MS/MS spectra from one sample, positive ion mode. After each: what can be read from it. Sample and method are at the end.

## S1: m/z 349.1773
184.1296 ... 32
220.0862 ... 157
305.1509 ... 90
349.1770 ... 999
[M+H]+ of C19H20N6O, probably c1ccc(Nc2nc(Nc3ccccc3)nc(N3CCOCC3)n2)cc1. tR 14.8 min.
Annotated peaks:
- 220.0862 C14H10N3+
- 349.1770 C19H21N6O+ precursor
Candidates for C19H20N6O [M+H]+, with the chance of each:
- c1ccc(Nc2nc(Nc3ccccc3)nc(N3CCOCC3)n2)cc1, p=0.70
- not listed, p=0.30

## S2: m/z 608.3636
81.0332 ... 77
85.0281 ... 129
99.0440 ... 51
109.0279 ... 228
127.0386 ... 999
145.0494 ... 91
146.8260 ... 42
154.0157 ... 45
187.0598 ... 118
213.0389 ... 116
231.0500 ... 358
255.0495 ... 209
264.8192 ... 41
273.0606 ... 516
C29H54NO12+; most likely C29H50O12 as [M+NH4]+. No structure assigned. tR 15.4 min.
Annotated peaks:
- 81.0332 C5H5O+
- 85.0281 C4H5O2+
- 99.0440 C5H7O2+
- 109.0279 C6H5O2+
- 127.0386 C6H7O3+
- 145.0494 C6H9O4+
- 187.0598 C8H11O5+
- 213.0389 C9H9O6+
- 231.0500 C9H11O7+
- 255.0495 C11H11O7+

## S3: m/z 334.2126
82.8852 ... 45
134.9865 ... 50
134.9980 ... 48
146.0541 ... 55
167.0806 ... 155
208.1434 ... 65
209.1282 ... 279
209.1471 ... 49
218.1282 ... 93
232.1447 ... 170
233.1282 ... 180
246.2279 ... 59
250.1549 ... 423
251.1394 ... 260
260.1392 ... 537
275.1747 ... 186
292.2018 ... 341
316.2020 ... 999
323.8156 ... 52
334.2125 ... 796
Ion formula C18H28N3O3+; adduct and structure open. tR 12.2 min.
Annotated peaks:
- 167.0806 C8H11N2O2+
- 208.1434 C11H18N3O+
- 209.1282 C11H17N2O2+
- 218.1282 C12H16N3O+
- 232.1447 C15H20O2+•
- 233.1282 C13H17N2O2+
- 250.1549 C13H20N3O2+ (loss of C5H8O)
- 260.1392 C14H18N3O2+ (loss of C4H10O)
- 275.1747 C16H23N2O2+ (loss of C2H5NO)
- 292.2018 C16H26N3O2+ (loss of C2H2O)
- 334.2125 C18H28N3O3+ precursor

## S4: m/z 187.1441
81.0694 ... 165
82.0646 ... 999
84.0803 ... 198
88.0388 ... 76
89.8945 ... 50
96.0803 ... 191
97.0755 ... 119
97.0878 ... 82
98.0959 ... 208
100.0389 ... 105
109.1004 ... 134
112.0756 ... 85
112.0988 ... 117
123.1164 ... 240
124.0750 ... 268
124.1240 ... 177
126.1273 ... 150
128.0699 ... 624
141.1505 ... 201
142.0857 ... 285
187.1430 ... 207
C9H19N2O2+; most likely C9H18N2O2 as [M+H]+. No structure assigned. tR 2.0 min.
Annotated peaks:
- 81.0694 C6H9+
- 82.0646 C5H8N+
- 84.0803 C5H10N+
- 88.0388 C3H6NO2+ (loss of C6H13N)
- 96.0803 C6H10N+ (loss of C3H9NO2)
- 97.0755 C5H9N2+ (loss of C4H10O2)
- 98.0959 C6H12N+ (loss of C3H7NO2)
- 100.0389 C4H6NO2+ (loss of C5H13N)
- 109.1004 C8H13+ (loss of CH6N2O2)
- 112.0756 C6H10NO+ (loss of C3H9NO)
- 124.0750 C7H10NO+ (loss of C2H9NO)
- 126.1273 C8H16N+ (loss of CH3NO2)
- 128.0699 C6H10NO2+ (loss of C3H9N)
- 142.0857 C7H12NO2+ (loss of C2H7N)
- 187.1430 C9H19N2O2+ precursor

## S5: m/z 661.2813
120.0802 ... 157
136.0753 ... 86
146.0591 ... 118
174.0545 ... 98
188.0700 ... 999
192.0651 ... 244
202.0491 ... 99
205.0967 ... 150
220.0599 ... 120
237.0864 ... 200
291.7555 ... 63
Tentative formulas, best first: C29H45N2O15+, score 0.77. Top candidate: [M+NH4]+ of C29H41NO15. If C29H45N2O15+: fragments: 237.0864 C11H13N2O4+, 220.0599 C11H10NO4+, 205.0967 C11H13N2O2+, 202.0491 C11H8NO3+, 192.0651 C10H10NO3+, 188.0700 C11H10NO2+, 174.0545 C10H8NO2+, 146.0591 C9H8NO+, 136.0753 C8H10NO+, 120.0802 C8H10N+. tR 2.1 min.

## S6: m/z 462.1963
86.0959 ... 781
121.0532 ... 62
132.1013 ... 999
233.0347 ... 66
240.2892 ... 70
Small ions: 132.1013 C6H14NO2+, 86.0959 C5H12N+. tR 2.7 min.

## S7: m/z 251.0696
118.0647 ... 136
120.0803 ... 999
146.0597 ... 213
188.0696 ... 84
Small ions: 120.0803 C8H10N+, 118.0647 C8H8N+. Tentative formulas, best first: C8H15N2O5S+, score 0.37. tR 9.3 min.

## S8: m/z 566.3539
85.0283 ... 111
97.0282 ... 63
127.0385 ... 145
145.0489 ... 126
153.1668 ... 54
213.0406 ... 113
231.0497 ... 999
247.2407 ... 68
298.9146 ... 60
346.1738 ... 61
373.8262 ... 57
Small ions: 145.0489 C6H9O4+, 127.0385 C6H7O3+, 97.0282 C5H5O2+, 85.0283 C4H5O2+. tR 14.6 min.

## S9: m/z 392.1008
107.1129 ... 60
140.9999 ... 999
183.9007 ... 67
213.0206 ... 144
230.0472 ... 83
Tentative formulas, best first: C15H22NO9S+, score 0.75. If C15H22NO9S+: assigned ions: 230.0472 C9H12NO4S+, 213.0206 C9H9O4S+, 140.9999 C6H5O2S+. tR 2.7 min.

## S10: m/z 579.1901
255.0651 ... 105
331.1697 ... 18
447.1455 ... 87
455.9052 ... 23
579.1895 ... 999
Ion formula probably C22H36NaO16+. tR 4.2 min.
Annotated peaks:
- 255.0651 C15H11O4+
- 447.1455 C17H28NaO12+
- 579.1895 C22H36NaO16+ precursor

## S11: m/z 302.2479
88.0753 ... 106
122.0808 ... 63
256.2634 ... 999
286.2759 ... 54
Ion formula probably C20H32NO+. Much of the strong signal is not assigned to this ion. tR 12.9 min.

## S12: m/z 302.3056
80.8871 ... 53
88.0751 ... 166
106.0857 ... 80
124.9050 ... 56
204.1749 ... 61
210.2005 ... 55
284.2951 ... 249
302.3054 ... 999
Ion formula C18H40NO2+; adduct and structure open. tR 13.3 min.

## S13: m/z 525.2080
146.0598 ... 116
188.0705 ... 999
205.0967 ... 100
Tentative formulas, best first: C24H33N2O11+, score 0.61. If C24H33N2O11+: peaks explained: 205.0967 C11H13N2O2+, 188.0705 C11H10NO2+, 146.0598 C9H8NO+. tR 5.5 min.

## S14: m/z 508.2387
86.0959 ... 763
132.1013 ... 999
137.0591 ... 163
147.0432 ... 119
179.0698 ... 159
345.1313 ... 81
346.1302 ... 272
Small ions: 132.1013 C6H14NO2+, 86.0959 C5H12N+. tR 1.9 min.

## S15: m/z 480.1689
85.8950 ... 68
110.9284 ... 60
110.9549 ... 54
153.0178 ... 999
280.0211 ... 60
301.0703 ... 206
Tentative formulas, best first: C23H30NO8S+, score 0.61. If C23H30NO8S+: main product ions: 301.0703 C16H13O6+, 153.0178 C7H5O4+. tR 6.9 min.

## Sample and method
Organism or sample type: Sorghum bicolor
MS platform: Orbitrap Fusion
Material: root
Strain: accession PI29
Method: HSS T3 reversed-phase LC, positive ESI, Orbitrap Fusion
Data set: Sorghum Root Metabolomics
Keywords: Sorghum, root, plant
